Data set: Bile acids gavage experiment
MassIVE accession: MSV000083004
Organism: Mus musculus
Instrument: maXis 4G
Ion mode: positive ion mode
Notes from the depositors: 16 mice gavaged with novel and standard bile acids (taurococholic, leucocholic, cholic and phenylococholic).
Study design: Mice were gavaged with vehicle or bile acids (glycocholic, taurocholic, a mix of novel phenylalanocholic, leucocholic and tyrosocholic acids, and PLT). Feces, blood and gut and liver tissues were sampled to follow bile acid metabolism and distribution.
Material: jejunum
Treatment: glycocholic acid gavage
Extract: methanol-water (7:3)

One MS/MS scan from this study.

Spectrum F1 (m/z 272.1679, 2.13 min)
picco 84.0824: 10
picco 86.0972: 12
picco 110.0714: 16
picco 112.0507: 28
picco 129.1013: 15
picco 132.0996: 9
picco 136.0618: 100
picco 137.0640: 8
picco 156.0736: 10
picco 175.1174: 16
By mass alone: 86.0972 C5H12N+. Formula: undetermined. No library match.
